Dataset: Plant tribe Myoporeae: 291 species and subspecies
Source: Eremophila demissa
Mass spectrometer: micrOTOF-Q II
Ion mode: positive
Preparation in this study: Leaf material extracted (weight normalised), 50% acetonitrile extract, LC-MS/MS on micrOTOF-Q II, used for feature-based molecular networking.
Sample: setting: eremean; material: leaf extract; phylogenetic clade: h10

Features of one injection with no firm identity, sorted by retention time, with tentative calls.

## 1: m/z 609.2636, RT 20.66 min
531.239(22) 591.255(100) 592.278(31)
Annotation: Best ion formula, uncertain: C32H42NaO10+. A better scan would help confirm this. Estimated probability 0.78.
Peak formulas, by exact mass: 591.255 C32H40NaO9+ (H2O lost)

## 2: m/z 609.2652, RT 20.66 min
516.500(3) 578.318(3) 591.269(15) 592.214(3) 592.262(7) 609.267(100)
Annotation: Best ion formula, uncertain: C32H42NaO10+. A better scan would help confirm this.

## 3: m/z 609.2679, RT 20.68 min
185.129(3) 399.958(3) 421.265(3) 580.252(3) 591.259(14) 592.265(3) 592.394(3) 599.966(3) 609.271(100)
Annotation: Best ion formula, uncertain: C32H42NaO10+. A better scan would help confirm this.

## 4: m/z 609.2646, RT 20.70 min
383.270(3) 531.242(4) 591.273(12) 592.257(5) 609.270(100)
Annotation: Best ion formula, uncertain: C32H42NaO10+. A better scan would help confirm this.

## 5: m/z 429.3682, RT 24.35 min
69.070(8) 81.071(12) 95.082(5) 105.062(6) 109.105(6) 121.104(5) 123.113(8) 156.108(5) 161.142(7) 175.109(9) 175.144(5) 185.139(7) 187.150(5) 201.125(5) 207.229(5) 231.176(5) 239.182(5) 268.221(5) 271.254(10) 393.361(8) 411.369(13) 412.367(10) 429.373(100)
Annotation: Best ion formula, uncertain: C29H49O2+. A better scan would help confirm this.

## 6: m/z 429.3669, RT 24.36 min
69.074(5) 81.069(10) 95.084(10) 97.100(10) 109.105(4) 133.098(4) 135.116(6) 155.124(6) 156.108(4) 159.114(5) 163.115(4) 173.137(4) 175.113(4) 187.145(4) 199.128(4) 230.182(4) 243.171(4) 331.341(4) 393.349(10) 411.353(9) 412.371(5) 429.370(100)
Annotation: Best ion formula, uncertain: C29H49O2+. A better scan would help confirm this.

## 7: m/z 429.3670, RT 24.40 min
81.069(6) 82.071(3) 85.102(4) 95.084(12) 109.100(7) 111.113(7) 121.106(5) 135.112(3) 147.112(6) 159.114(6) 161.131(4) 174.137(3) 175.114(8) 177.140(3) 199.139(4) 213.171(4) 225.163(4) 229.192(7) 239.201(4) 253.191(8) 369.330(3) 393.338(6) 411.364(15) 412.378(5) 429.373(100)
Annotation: Best ion formula, uncertain: C29H49O2+. A better scan would help confirm this.
